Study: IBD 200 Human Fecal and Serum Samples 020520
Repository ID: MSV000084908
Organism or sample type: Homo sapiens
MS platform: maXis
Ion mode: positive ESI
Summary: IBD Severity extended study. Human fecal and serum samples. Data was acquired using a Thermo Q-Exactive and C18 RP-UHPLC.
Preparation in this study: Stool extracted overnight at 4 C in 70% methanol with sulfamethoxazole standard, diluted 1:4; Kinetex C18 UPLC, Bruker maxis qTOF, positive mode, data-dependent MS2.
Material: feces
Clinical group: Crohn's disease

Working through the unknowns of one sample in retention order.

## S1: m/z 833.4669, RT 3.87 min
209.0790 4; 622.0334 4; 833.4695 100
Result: Tentatively OCCOCCOCCOCCOCCOCCOCCOCCOCCOCCOCCOCCOCCOCCOCCOCCOCCOCCO (C36H74O19, [M+Na]+). Likely class: Organooxygen compounds. This ion alone may not settle the call.

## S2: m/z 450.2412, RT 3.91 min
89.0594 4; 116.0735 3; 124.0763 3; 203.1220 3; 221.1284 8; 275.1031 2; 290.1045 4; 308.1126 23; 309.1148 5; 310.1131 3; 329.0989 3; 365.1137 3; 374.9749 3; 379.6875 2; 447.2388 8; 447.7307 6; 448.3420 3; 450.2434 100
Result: Low-mass fragments fit 124.0763 C7H10NO+, 89.0594 C4H9O2+.

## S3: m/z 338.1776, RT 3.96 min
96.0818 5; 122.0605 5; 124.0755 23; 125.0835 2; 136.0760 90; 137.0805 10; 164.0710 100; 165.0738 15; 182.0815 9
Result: Low-mass fragments fit 136.0760 C8H10NO+. Often a marker: 136.0760 (tyrosine immonium); isomers are possible. Tentative formulas, best first: C18H28NO3S+ 0.36.

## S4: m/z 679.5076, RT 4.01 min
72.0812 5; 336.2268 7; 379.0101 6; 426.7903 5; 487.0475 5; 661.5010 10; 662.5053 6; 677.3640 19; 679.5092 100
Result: Mass differences fit H2O to 661.5010. Low-mass fragments fit 72.0812 C4H10N+.

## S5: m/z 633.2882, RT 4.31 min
126.0943 5; 242.1116 4; 301.1457 4; 343.1285 8 C18H19N2O5+; 345.1450 5 C18H21N2O5+; 436.1866 13 C24H26N3O5+ loss of C10H15NO3; 437.1934 4; 449.1841 4 C24H25N4O5+ loss of C10H16O3; 450.2064 15; 451.2076 12 C22H31N2O8+ loss of C12H10N2; 465.2290 32; 466.2286 7 C33H28N3+ loss of CH13NO8; 468.8076 4; 493.5671 4; 508.2086 100 C27H30N3O7+ loss of C7H11NO; 509.2131 96; 510.2220 36; 511.2262 13; 550.1553 4; 615.2761 5; 616.2775 4; 633.2896 42 C34H41N4O8+ (precursor)
Result: Ion formula probably C34H41N4O8+.

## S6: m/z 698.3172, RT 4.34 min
257.1448 3; 260.1408 3 C14H18N3O2+; 301.1523 4 C12H21N4O5+; 303.1706 9 C17H23N2O3+; 406.1457 3; 408.1582 9; 409.1632 3; 410.1726 5; 450.1679 76; 451.1755 20 C26H27O7+; 452.1870 6 C21H30N3O6S+; 453.1659 3; 469.1597 3; 542.5534 3; 573.2408 26; 574.1917 3; 574.2450 20 C33H36NO8+ loss of C2H12N4S; 575.2499 10; 576.2598 4; 681.3239 4; 682.3127 3; 698.3215 100 C35H48N5O8S+ (precursor)
Result: C35H48N5O8S+; most likely C35H47N5O8S as [M+H]+. No structure assigned.
Structure candidates for C35H47N5O8S [M+H]+, most likely first: C=CC1=C(C)C(Cc2[nH]c(Cc3[nH]c(CC4NC(=O)C(CC)=C4C)c(C)c3CCC(=O)O)c(CCC(=O)NCCS(=O)(=O)O)c2C)NC1=O (in silico), p=0.15; not listed, p=0.85

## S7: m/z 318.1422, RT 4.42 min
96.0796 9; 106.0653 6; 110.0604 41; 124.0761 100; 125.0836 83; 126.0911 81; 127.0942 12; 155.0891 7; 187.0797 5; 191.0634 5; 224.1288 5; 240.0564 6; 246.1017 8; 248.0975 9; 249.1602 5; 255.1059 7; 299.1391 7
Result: Low-mass fragments fit 124.0761 C7H10NO+, 110.0604 C6H8NO+, 106.0653 C7H8N+. Tentative formulas, best first: C16H20N3O4+ 0.13; C12H26NNaO5P+ 0.11.

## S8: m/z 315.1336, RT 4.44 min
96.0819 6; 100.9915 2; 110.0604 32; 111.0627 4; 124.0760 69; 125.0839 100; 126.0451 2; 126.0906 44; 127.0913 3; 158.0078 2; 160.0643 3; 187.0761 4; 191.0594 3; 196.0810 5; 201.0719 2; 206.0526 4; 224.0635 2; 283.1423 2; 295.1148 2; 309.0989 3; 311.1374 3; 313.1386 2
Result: Low-mass fragments fit 124.0760 C7H10NO+, 110.0604 C6H8NO+.

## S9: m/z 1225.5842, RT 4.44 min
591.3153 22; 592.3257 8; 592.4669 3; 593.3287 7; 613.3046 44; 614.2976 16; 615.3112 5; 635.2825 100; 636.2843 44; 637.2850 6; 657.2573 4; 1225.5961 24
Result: Ion formula probably C57H93O28+. This scan alone may not settle the call. Some main peaks are unassigned, so the spectrum may be mixed.

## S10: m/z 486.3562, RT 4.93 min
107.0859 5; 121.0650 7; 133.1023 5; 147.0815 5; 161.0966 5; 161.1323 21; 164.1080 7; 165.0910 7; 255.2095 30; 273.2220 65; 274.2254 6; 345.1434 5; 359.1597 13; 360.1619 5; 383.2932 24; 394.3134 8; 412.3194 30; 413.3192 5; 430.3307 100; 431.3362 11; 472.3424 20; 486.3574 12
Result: Low-mass fragments fit 164.1080 C10H14NO+, 161.1323 C12H17+, 133.1023 C10H13+, 121.0650 C8H9O+.

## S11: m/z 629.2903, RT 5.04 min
202.0840 15 C10H13NNaO2+; 258.1180 4; 295.1450 8 C18H19N2O2+; 313.1529 100; 314.1553 19; 325.1550 25 C19H21N2O3+; 326.1528 7 C21H21NNaO+; 327.1298 21; 329.1466 5; 339.1307 14 C14H19N4O6+; 367.1216 5; 381.1433 43; 382.1524 29 C22H21N3NaO2+; 393.2112 5 C17H30N4NaO5+; 416.1070 5; 505.2268 23 C31H29N4O3+ loss of C2H13NaO4; 506.2220 8; 629.2958 69 C33H42N4NaO7+ (precursor)
Result: C33H42N4NaO7+; most likely C33H42N4O7 as [M+Na]+. No structure assigned. Likely class: Tetrapyrroles and derivatives.

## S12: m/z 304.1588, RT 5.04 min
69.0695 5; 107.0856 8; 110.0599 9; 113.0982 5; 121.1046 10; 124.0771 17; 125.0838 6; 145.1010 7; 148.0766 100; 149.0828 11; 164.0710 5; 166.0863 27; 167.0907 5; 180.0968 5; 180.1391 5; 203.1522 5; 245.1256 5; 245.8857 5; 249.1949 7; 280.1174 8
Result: Low-mass fragments fit 145.1010 C11H13+, 107.0856 C8H11+, 69.0695 C5H9+.

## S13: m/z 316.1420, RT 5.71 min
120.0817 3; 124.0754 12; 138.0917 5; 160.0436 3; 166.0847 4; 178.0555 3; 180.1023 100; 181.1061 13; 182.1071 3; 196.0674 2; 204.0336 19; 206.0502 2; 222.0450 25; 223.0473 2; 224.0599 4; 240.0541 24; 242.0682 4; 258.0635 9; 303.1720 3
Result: Probably not a sample metabolite as such: calcium adduct ion, CaC13H26NO5+.

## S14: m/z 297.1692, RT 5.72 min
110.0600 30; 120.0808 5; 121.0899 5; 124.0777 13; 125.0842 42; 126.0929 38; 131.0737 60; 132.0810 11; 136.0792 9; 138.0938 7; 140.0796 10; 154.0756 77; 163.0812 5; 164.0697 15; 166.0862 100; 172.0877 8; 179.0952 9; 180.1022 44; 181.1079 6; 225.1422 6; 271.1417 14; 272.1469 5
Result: Low-mass fragments fit 132.0810 C9H10N+, 120.0808 C8H10N+.

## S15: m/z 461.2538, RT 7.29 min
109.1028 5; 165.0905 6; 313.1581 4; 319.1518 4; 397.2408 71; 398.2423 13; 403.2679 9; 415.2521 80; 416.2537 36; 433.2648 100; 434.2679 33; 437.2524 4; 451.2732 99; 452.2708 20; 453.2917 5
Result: Mass differences fit CH2O2 to 415.2521, CH2O2 + H2O to 397.2408.

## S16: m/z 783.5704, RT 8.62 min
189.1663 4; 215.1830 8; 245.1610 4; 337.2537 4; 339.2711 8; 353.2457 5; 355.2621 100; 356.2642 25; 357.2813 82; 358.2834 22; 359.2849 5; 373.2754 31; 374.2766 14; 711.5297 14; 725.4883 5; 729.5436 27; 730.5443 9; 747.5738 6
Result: Ion formula probably C48H79O8+. The call may need more than this one scan.

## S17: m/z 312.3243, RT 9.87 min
58.0667 6; 88.0766 14 C4H10NO+; 95.0853 6 C7H11+; 102.0919 8 C5H12NO+; 142.9978 7; 186.1867 7 C11H24NO+ loss of C9H18; 253.1484 6; 312.3259 100 C20H42NO+ (precursor)
Result: C20H42NO+; most likely C20H41NO as [M+H]+. No structure assigned.
Structure candidates for C20H41NO [M+H]+, most likely first: N-nonylundecanamide, CCCCCCCCCCC(=O)NCCCCCCCCC, p=0.16; Icosanamide, CCCCCCCCCCCCCCCCCCCC(N)=O, p=0.07; N-octyldodecanamide, CCCCCCCCCCCC(=O)NCCCCCCCC, p=0.04; not listed, p=0.73

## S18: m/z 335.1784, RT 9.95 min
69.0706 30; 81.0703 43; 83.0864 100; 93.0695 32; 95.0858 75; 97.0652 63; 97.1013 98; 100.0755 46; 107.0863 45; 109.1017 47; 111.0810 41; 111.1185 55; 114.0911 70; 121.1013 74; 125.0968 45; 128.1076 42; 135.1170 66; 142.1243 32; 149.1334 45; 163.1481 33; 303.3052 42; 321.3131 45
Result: Low-mass fragments fit 163.1481 C12H19+, 149.1334 C11H17+, 135.1170 C10H15+, 128.1076 C7H14NO+, 125.0968 C8H13O+, 121.1013 C9H13+, 111.0810 C7H11O+, 109.1017 C8H13+, 107.0863 C8H11+, 97.1013 C7H13+, 97.0652 C6H9O+, 95.0858 C7H11+, 93.0695 C7H9+, 83.0864 C6H11+, 81.0703 C6H9+, 69.0706 C5H9+. Tentative formulas, best first: C14H27N2O7+ 0.09.

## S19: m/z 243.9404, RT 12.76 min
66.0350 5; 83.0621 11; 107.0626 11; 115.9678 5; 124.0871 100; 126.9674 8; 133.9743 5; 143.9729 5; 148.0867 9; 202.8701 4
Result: Not annotated.
